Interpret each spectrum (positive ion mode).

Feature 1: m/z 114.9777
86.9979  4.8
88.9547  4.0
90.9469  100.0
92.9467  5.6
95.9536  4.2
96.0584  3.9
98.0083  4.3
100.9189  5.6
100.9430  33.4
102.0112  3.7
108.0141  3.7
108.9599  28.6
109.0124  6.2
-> Reads as inorganic or metal-containing ion. tR 15.0 min.

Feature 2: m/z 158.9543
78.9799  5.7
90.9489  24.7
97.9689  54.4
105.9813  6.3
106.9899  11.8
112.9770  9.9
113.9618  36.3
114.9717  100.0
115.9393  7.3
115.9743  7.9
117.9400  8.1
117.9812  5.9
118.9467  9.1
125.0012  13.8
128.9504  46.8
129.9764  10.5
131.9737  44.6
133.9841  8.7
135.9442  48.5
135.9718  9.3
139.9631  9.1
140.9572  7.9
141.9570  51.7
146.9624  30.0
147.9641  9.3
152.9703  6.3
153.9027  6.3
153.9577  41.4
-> Reads as inorganic or metal-containing ion. tR 15.0 min.

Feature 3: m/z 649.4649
137.0517  1.3
169.0450  2.2
215.0250  1.1
226.9627  1.2
241.2156  10.8 C15H29O2+
243.9426  1.1
247.1613  1.2
300.9995  1.1
302.2025  1.3
316.8454  1.1
340.8931  1.3
409.0346  1.1
409.2564  18.2 C21H38NaO6+
410.2566  2.2
424.8093  1.6
428.3022  1.1
449.2864  2.4 C24H42NaO6+
450.2964  1.4
490.3921  1.1
581.4633  1.1
584.9881  1.3
604.2791  1.3
604.8830  1.3
605.5313  1.9
647.3860  1.2
647.4412  1.3
647.5146  1.7
649.4655  100.0 C36H66NaO8+ precursor
-> Tentative composition C36H66NaO8+. tR 13.5 min.

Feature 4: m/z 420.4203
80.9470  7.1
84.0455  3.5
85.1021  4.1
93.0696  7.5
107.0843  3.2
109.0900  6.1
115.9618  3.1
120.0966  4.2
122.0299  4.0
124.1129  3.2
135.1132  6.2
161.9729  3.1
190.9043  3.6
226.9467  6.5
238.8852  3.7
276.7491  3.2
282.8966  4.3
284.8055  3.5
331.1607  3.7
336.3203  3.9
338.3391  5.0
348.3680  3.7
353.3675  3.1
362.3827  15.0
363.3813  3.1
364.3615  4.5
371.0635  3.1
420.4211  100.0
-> Small ions: 135.1132 C5H15N2O2+, 93.0696 C7H9+. tR 12.9 min.

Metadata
Organism: Citrus sinensis
Instrument: maXis 4G
Preparation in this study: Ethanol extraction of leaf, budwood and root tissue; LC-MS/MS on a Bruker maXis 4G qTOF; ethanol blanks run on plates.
Extract: ethanol
Genotype: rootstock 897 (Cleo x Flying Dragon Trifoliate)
Disease rating: 1
Material: Budwood
Health: Non-Survivor
Setting: orchard grove
Strain: Ruby Red scion
Project: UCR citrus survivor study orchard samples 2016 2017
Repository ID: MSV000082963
